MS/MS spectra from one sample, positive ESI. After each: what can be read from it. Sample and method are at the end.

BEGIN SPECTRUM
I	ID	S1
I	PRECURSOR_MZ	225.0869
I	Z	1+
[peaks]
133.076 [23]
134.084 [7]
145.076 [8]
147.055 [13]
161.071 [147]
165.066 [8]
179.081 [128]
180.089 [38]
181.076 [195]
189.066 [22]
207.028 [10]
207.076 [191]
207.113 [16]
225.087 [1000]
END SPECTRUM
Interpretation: Ion C10H13N2O4+, likely [M+H]+ of C10H12N2O4; structure open. Confidence 0.91. Retention time: 3.1 min.
Annotated peaks: 133.076 = C8H9N2+ (C2H4O4 lost) | 147.055 = C8H7N2O+ (C2H6O3 lost) | 161.071 = C9H9N2O+ (CH2O2 + H2O lost) | 165.066 = C8H9N2O2+ (C2H4O2 lost) | 179.081 = C9H11N2O2+ (CH2O2 lost) | 180.089 = C9H12N2O2+• | 189.066 = C10H9N2O2+ (2 H2O lost) | 207.076 = C10H11N2O3+ (H2O lost) | 225.087 = C10H13N2O4+ precursor

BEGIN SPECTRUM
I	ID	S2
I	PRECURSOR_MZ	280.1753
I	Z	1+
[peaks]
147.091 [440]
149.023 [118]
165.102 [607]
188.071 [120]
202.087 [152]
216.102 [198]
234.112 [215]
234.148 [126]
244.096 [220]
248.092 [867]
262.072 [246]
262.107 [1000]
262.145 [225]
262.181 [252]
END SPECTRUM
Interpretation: Tentative composition C12H26NO6+. The call may need more than this one scan. Retention time: 3.1 min.

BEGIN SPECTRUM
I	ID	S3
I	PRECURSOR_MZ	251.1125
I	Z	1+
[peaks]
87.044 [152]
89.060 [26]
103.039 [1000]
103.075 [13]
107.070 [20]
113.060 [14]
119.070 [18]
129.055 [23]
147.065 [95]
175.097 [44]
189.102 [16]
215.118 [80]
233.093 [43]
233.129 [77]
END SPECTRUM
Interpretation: Ion C10H19O7+, likely [M+H]+ of C10H18O7; structure open. Class: Carboxylic acids and derivatives. Confidence 0.86. Retention time: 3.1 min.
Annotated peaks: 87.044 = C4H7O2+ (C6H12O5 lost) | 103.039 = C4H7O3+ (C6H12O4 lost) | 147.065 = C6H11O4+ (C4H8O3 lost) | 175.097 = C8H15O4+ (C2H4O3 lost)

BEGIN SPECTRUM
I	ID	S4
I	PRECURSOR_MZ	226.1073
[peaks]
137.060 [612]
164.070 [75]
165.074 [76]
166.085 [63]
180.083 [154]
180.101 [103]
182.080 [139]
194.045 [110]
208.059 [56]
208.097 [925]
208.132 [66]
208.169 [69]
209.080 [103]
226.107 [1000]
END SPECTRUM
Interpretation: Ion C11H16NO4+, likely [M+H]+ of C11H15NO4; structure open. Confidence 0.87. Retention time: 3.1 min.
Annotated peaks: 137.060 = C8H9O2+ (C3H7NO2 lost) | 164.070 = C9H10NO2+ (C2H6O2 lost) | 166.085 = C9H12NO2+ (C2H4O2 lost) | 180.101 = C10H14NO2+ (CH2O2 lost) | 208.097 = C11H14NO3+ (H2O lost) | 209.080 = C11H13O4+ (NH3 lost) | 226.107 = C11H16NO4+ precursor

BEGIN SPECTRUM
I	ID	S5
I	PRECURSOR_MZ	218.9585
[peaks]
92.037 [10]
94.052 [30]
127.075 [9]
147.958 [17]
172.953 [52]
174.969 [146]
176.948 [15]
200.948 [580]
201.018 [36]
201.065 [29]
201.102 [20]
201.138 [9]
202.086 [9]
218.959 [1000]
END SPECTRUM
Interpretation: Losses from the precursor: H2O to 200.948, CO2 to 174.969. Retention time: 3.3 min.

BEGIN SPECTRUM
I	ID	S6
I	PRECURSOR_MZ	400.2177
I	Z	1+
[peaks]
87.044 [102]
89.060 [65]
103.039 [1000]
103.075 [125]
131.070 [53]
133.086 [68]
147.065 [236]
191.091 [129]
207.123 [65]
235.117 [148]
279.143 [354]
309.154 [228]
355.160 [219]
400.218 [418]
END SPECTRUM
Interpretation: Ion C16H34NO10+, likely [M+NH4]+ of C16H30O10; structure open. Class: Carboxylic acids and derivatives. A better scan would help confirm this. Confidence 0.86. Retention time: 3.4 min.
Candidates for C16H30O10 [M+NH4]+, with the chance of each: COC(=O)CCOCCOCCOCCOCCOCCOCC(=O)O (11%) | CCOC(=O)COCCOCCOCCOCCOCCOCC(=O)O (in silico) (9%) | other (80%)
Annotated peaks: 87.044 = C4H7O2+ | 89.060 = C4H9O2+ | 103.039 = C4H7O3+ | 103.075 = C5H11O2+ | 131.070 = C6H11O3+ | 133.086 = C6H13O3+ | 147.065 = C6H11O4+ | 191.091 = C8H15O5+ | 207.123 = C9H19O5+ (C7H15NO5 lost) | 235.117 = C10H19O6+ (C6H15NO4 lost) | 279.143 = C12H23O7+ (C4H11NO3 lost) | 309.154 = C13H25O8+ (C3H9NO2 lost) | 355.160 = C14H27O10+ (C2H7N lost) | 400.218 = C16H34NO10+ precursor

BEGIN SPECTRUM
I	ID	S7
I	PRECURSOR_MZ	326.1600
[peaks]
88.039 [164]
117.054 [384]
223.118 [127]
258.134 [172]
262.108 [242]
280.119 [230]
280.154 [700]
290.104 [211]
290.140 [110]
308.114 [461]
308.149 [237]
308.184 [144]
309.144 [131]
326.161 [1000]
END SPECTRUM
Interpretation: Ion C16H24NO6+, likely [M+H]+ of C16H23NO6; structure open. Confidence 0.88. Retention time: 3.5 min.
Annotated peaks: 88.039 = C3H6NO2+ | 117.054 = C5H9O3+ | 223.118 = C9H19O6+ (C7H5N lost) | 258.134 = C12H20NO5+ (C4H4O lost) | 262.108 = C14H16NO4+ (C2H8O2 lost) | 280.154 = C15H22NO4+ (CH2O2 lost) | 308.149 = C16H22NO5+ (H2O lost) | 326.161 = C16H24NO6+ precursor

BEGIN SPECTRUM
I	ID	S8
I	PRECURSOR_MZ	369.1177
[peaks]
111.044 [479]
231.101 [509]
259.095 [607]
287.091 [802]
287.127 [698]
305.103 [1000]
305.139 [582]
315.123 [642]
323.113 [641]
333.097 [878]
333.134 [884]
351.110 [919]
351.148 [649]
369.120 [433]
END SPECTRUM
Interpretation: Tentative composition C17H21O9+. Confidence 0.68. Retention time: 3.5 min.
Annotated peaks: 111.044 = C6H7O2+ | 231.101 = C14H15O3+ (C3H6O6 lost) | 259.095 = C15H15O4+ (C2H6O5 lost) | 287.091 = C16H15O5+ (CH6O4 lost) | 305.103 = C16H17O6+ (CH2O2 + H2O lost) | 333.097 = C17H17O7+ (2 H2O lost) | 369.120 = C17H21O9+ precursor

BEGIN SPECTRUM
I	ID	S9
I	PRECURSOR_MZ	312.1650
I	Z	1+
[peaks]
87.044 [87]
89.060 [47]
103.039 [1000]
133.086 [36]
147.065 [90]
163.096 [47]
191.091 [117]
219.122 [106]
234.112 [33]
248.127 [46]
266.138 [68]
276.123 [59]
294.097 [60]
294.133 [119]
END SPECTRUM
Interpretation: Tentative composition C12H26NO8+. Confidence 0.51. Retention time: 3.6 min.
Annotated peaks: 87.044 = C4H7O2+ | 89.060 = C4H9O2+ | 103.039 = C4H7O3+ | 147.065 = C6H11O4+ (C6H15NO4 lost) | 163.096 = C7H15O4+ (C5H11NO4 lost) | 191.091 = C8H15O5+ (C4H11NO3 lost) | 219.122 = C10H19O5+ (C2H7NO3 lost)

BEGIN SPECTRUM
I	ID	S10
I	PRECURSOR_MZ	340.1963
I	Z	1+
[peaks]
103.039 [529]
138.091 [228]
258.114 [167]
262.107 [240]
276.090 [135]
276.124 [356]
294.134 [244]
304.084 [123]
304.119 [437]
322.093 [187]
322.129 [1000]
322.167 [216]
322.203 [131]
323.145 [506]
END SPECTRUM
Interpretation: By mass alone: 138.091 C8H12NO+, 103.039 C4H7O3+. Retention time: 3.6 min.

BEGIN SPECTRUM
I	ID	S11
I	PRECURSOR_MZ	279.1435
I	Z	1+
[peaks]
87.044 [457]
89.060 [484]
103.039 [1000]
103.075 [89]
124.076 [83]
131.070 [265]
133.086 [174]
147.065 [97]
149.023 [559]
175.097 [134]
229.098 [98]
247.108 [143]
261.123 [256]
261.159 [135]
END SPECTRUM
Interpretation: Losses from the precursor: C6H10O4 to 133.086. By mass alone: 147.065 C6H11O4+, 133.086 C6H13O3+, 131.070 C6H11O3+, 124.076 C7H10NO+, 103.075 C5H11O2+, 103.039 C4H7O3+, 89.060 C4H9O2+, 87.044 C4H7O2+. Retention time: 3.6 min.

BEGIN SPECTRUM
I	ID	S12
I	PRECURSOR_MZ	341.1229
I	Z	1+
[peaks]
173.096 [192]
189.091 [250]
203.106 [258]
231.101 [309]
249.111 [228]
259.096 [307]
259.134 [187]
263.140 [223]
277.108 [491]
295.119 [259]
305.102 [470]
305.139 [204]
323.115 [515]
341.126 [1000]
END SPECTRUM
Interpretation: Losses from the precursor: 2 H2O to 305.102, CH2O2 + H2O to 277.108. Retention time: 3.6 min.

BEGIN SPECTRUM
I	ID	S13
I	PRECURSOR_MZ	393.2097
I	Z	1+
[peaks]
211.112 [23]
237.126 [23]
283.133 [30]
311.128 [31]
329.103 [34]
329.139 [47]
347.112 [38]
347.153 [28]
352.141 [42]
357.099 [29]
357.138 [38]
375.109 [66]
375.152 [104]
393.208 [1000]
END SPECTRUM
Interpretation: The ion is C16H34NaO9+. This ion alone may not settle the call. Retention time: 3.7 min.

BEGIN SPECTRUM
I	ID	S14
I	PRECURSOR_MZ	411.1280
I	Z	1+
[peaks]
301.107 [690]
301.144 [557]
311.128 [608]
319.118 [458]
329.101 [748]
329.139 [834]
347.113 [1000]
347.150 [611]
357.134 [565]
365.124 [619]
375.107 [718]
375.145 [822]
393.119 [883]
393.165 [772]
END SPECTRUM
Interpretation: Tentative composition C19H23O10+. Confidence 0.88. Retention time: 3.8 min.
Annotated peaks: 301.107 = C17H17O5+ (C2H6O5 lost) | 319.118 = C17H19O6+ (C2H4O4 lost) | 329.101 = C18H17O6+ (CH6O4 lost) | 347.113 = C18H19O7+ (CH2O2 + H2O lost) | 365.124 = C18H21O8+ (CH2O2 lost) | 375.107 = C19H19O8+ (2 H2O lost)

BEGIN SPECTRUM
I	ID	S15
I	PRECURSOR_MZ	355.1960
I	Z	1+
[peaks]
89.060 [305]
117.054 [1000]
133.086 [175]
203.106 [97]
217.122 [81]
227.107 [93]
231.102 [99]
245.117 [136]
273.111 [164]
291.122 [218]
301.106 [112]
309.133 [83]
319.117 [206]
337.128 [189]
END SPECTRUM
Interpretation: Tentatively COC(=O)COCCOCCOCCOCCOCCOCCO (C15H30O9, [M+H]+). A better scan would help confirm this. Confidence 0.56. Retention time: 4.1 min.
Candidates for C15H30O9 [M+H]+, with the chance of each: COC(=O)COCCOCCOCCOCCOCCOCCO (56%) | other (44%)
Annotated peaks: 89.060 = C4H9O2+ | 117.054 = C5H9O3+ | 133.086 = C6H13O3+

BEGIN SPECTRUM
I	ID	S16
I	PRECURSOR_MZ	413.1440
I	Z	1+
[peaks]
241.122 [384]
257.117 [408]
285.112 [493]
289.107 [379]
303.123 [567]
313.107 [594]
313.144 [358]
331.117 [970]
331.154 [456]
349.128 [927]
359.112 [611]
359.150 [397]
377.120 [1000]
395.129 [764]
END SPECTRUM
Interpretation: Ion C19H25O10+, likely [M+H]+ of C19H24O10; structure open. Confidence 0.95. Retention time: 4.1 min.
Annotated peaks: 241.122 = C16H17O2+ (C3H8O8 lost) | 257.117 = C16H17O3+ (C3H8O7 lost) | 285.112 = C17H17O4+ (C2H8O6 lost) | 289.107 = C16H17O5+ (C3H8O5 lost) | 303.123 = C17H19O5+ (C2H6O5 lost) | 313.107 = C18H17O5+ (CH8O5 lost) | 331.117 = C18H19O6+ (CH6O4 lost) | 349.128 = C18H21O7+ (CH2O2 + H2O lost) | 359.112 = C19H19O7+ (3 H2O lost)

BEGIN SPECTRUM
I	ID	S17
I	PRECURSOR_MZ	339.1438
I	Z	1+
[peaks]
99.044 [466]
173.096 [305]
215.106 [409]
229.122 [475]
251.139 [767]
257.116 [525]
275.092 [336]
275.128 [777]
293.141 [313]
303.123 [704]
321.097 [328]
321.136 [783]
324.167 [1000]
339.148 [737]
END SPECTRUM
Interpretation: Ion C17H23O7+, likely [M+H]+ of C17H22O7; structure open. Confidence 0.88. Retention time: 4.2 min.
Annotated peaks: 99.044 = C5H7O2+ | 173.096 = C12H13O+ (C5H10O6 lost) | 215.106 = C14H15O2+ (C3H8O5 lost) | 229.122 = C15H17O2+ (C2H6O5 lost) | 257.116 = C16H17O3+ (CH6O4 lost) | 275.092 = C15H15O5+ (C2H8O2 lost) | 275.128 = C16H19O4+ (CH2O2 + H2O lost) | 303.123 = C17H19O5+ (2 H2O lost)

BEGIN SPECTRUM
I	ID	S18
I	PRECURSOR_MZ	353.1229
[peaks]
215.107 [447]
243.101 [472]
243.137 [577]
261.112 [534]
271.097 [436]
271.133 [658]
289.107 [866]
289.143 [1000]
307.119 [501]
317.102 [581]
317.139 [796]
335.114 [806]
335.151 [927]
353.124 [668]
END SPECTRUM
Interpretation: The ion is C17H21O8+. Confidence 1.00. Retention time: 4.2 min.
Annotated peaks: 215.107 = C14H15O2+ (C3H6O6 lost) | 243.101 = C15H15O3+ (C2H6O5 lost) | 261.112 = C15H17O4+ (C2H4O4 lost) | 271.097 = C16H15O4+ (CH6O4 lost) | 289.107 = C16H17O5+ (CH2O2 + H2O lost) | 317.102 = C17H17O6+ (2 H2O lost) | 353.124 = C17H21O8+ precursor

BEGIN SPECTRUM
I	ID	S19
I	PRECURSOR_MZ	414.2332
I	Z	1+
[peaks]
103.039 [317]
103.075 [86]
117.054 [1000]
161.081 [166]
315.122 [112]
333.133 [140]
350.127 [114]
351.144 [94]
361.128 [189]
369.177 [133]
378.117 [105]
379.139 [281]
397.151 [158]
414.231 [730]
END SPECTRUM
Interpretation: Tentatively COC(=O)CCOCCOCCOCCOCCOCCOCC(=O)OC or a related isomer (C17H32O10, [M+NH4]+). Class: Carboxylic acids and derivatives. Confidence 0.51. Retention time: 4.2 min.
Candidates for C17H32O10 [M+NH4]+, with the chance of each: COC(=O)CCOCCOCCOCCOCCOCCOCC(=O)OC (27%) | COC(=O)CCOCCOCCOCCOCCOCCOCCC(=O)O (5%) | other (68%)
Annotated peaks: 103.039 = C4H7O3+ | 103.075 = C5H11O2+ | 117.054 = C5H9O3+ | 161.081 = C7H13O4+ | 414.231 = C17H36NO10+ precursor

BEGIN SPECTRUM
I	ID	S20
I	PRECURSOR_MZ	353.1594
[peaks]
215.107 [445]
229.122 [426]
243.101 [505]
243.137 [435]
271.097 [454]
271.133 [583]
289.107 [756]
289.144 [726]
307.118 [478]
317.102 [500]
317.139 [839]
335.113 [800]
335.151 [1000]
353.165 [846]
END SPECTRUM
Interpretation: Losses from the precursor: 2 H2O to 317.139, C2H6O to 307.118, CH2O2 + H2O to 289.144. Retention time: 4.3 min.

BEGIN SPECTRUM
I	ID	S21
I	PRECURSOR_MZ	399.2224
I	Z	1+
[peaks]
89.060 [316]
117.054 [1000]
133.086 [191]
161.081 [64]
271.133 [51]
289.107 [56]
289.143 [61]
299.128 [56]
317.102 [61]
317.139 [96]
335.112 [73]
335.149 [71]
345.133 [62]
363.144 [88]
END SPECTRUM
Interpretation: Tentatively COC(=O)COCCOCCOCCOCCOCCOCCOCCO or a related isomer (C17H34O10, [M+H]+). Confidence 0.51. Retention time: 4.4 min.
Candidates for C17H34O10 [M+H]+, with the chance of each: COC(=O)COCCOCCOCCOCCOCCOCCOCCO (35%) | O=C(O)CCOCCOCCOCCOCCOCCOCCOCCO (5%) | other (60%)
Annotated peaks: 89.060 = C4H9O2+ | 117.054 = C5H9O3+ | 133.086 = C6H13O3+ | 161.081 = C7H13O4+

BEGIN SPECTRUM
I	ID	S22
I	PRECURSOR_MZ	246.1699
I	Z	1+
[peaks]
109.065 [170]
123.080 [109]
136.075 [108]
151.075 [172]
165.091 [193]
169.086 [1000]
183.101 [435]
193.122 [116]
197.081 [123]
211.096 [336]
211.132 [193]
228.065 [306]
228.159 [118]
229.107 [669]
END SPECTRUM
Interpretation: Ion C12H24NO4+, likely [M+NH4]+ of C12H20O4; structure open. Confidence 0.81. Retention time: 4.4 min.
Annotated peaks: 109.065 = C7H9O+ (C5H15NO3 lost) | 123.080 = C8H11O+ (C4H13NO3 lost) | 151.075 = C9H11O2+ (C3H13NO2 lost) | 165.091 = C10H13O2+ (C2H11NO2 lost) | 169.086 = C9H13O3+ (C3H11NO lost) | 183.101 = C10H15O3+ (C2H9NO lost) | 193.122 = C12H17O2+ (2 H2O + NH3 lost) | 211.132 = C12H19O3+ (H2O + NH3 lost) | 228.159 = C12H22NO3+ (H2O lost)

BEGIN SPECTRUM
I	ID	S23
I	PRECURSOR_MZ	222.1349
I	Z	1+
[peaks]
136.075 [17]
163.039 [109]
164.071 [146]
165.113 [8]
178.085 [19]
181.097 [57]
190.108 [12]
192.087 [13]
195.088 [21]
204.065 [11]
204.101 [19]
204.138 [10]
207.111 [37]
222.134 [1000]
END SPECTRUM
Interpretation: By mass alone: 165.113 C8H13N4+. Retention time: 4.5 min.

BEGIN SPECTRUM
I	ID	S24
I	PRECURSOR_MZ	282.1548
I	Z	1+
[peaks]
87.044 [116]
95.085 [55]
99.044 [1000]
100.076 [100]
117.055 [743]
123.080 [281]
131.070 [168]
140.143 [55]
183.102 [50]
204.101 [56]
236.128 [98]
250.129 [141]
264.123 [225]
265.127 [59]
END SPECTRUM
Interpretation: Ion C11H24NO7+, likely [M+NH4]+ of C11H20O7; structure open. Confidence 0.76. Retention time: 4.6 min.
Annotated peaks: 87.044 = C4H7O2+ (C7H17NO5 lost) | 95.085 = C7H11+ (C4H13NO7 lost) | 99.044 = C5H7O2+ (C6H17NO5 lost) | 117.055 = C5H9O3+ (C6H15NO4 lost) | 123.080 = C8H11O+ (C3H13NO6 lost) | 131.070 = C6H11O3+ (C5H13NO4 lost) | 183.102 = C10H15O3+ (CH9NO4 lost)

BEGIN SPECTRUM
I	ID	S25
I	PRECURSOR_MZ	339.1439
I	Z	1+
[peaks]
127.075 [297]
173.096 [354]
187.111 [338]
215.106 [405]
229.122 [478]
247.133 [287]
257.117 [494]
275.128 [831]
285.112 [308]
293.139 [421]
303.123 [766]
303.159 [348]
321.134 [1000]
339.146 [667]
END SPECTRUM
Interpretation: Losses from the precursor: H2O to 321.134, 2 H2O to 303.123, CH2O2 to 293.139, CH2O2 + H2O to 275.128. By mass alone: 127.075 C7H11O2+. Retention time: 4.6 min.

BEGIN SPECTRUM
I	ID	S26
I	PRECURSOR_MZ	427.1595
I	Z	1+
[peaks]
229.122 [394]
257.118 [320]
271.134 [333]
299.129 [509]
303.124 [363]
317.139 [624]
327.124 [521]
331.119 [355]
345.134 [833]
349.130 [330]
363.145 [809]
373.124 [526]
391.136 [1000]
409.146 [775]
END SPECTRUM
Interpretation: Ion C20H27O10+, likely [M+H]+ of C20H26O10; structure open. Retention time: 4.6 min.

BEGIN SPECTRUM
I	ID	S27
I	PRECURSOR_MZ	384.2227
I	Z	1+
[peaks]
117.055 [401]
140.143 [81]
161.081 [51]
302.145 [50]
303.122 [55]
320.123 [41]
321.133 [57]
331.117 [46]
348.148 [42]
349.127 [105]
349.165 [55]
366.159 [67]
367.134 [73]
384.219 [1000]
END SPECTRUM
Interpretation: By mass alone: 161.081 C7H13O4+, 140.143 C9H18N+, 117.055 C5H9O3+. Retention time: 4.8 min.

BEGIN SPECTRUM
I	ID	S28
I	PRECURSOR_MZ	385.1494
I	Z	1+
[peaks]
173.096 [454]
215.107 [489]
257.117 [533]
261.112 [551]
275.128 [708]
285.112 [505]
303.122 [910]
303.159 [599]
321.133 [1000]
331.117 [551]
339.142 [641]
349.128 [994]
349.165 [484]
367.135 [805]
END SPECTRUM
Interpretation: Ion C18H25O9+, likely [M+H]+ of C18H24O9; structure open. Confidence 0.81. Retention time: 4.8 min.
Annotated peaks: 173.096 = C12H13O+ | 215.107 = C14H15O2+ (C4H10O7 lost) | 257.117 = C16H17O3+ (C2H8O6 lost) | 261.112 = C15H17O4+ (C3H8O5 lost) | 275.128 = C16H19O4+ (C2H6O5 lost) | 285.112 = C17H17O4+ (CH8O5 lost) | 303.122 = C17H19O5+ (CH6O4 lost) | 321.133 = C17H21O6+ (CH2O2 + H2O lost) | 331.117 = C18H19O6+ (3 H2O lost) | 349.128 = C18H21O7+ (2 H2O lost)

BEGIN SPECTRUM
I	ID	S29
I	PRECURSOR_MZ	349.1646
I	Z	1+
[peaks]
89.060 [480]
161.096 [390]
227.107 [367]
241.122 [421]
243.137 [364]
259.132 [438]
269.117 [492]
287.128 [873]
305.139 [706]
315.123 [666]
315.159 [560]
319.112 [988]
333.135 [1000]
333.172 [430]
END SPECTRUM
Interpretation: The ion is C19H25O6+. Confidence 0.98. Retention time: 4.8 min.
Annotated peaks: 89.060 = C4H9O2+ | 161.096 = C11H13O+ (C8H12O5 lost) | 227.107 = C15H15O2+ (C4H10O4 lost) | 241.122 = C16H17O2+ (C3H8O4 lost) | 243.137 = C16H19O2+ (C3H6O4 lost) | 259.132 = C16H19O3+ (C3H6O3 lost) | 269.117 = C17H17O3+ (C2H8O3 lost) | 287.128 = C17H19O4+ (C2H6O2 lost) | 305.139 = C17H21O5+ (C2H4O lost) | 315.123 = C18H19O5+ (CH6O lost)

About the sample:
Source given for the study: environmental samples
Instrument: Q Exactive
Preparation in this study: PPL solid-phase extraction of seawater DOM acidified to different pH; non-targeted LC-MS/MS on Q Exactive.
Sample metadata: treatment: sample pH 5 before extraction; setting: coastal pier, seawater; extract: PPL solid-phase extraction at pH 5; material: seawater dissolved organic matter
Dataset: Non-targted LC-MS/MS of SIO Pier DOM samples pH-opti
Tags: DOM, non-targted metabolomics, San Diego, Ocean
